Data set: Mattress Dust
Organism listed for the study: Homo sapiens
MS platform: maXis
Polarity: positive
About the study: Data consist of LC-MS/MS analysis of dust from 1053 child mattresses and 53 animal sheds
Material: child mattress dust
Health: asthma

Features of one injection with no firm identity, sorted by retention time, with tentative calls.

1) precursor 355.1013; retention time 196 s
135.044[16] C8H7O2+
145.029[11] C9H5O2+
163.038[100] C9H7O3+ caffeoyl acylium
164.040[14]
165.042[5]
181.048[5] C9H9O4+
Annotation: [M+H]+ of C16H18O9, probably Chlorogenic Acid, O=C(C=Cc1ccc(O)c(O)c1)OC1CC(O)(C(=O)O)CC(O)C1O. Class: Cinnamic acids and derivatives.
Possible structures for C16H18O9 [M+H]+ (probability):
  Chlorogenic Acid, O=C(C=Cc1ccc(O)c(O)c1)OC1CC(O)(C(=O)O)CC(O)C1O 0.87
  Cryptochlorogenic acid, O=C(C=Cc1ccc(O)c(O)c1)OC1C(O)CC(O)(C(=O)O)CC1O 0.04
  not listed 0.09

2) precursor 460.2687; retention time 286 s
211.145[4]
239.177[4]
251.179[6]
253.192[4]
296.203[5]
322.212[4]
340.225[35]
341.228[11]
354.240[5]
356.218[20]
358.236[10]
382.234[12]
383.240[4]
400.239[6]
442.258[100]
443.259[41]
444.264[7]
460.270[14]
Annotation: Precursor loses H2O to 442.258. Tentative formulas, best first: C24H39NNaO6+, score 0.18.

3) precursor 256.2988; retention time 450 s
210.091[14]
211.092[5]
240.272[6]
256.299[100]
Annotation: Best ion formula, uncertain: C17H38N+.

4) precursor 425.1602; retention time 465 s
156.045[8] C10H6NO+
184.041[18] C11H6NO2+
196.037[9]
202.046[11]
231.079[6]
232.086[5] C15H10N3+
247.087[5] C16H11N2O+
259.077[10] C18H11O2+
270.054[7]
287.074[7]
288.069[6]
305.077[7]
307.262[47]
308.266[19]
315.072[8]
332.101[100] C19H14N3O3+ (C6H7N lost)
333.107[15]
350.111[11]
Annotation: Tentatively Cc1ccc(C(N)=O)cc1N=Nc1c(O)c(C(=O)Nc2ccccc2)cc2ccccc12 (C25H20N4O3, [M+H]+). Class: Naphthalenes.
Possible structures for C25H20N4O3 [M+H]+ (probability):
  Cc1ccc(C(N)=O)cc1N=Nc1c(O)c(C(=O)Nc2ccccc2)cc2ccccc12 0.69
  not listed 0.31

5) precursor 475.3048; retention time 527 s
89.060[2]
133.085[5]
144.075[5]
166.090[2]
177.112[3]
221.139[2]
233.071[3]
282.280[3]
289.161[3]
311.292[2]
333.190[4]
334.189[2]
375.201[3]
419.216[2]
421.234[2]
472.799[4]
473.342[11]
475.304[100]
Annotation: Small ions: 144.075 C5H10N3O2+, 89.060 C4H9O2+.
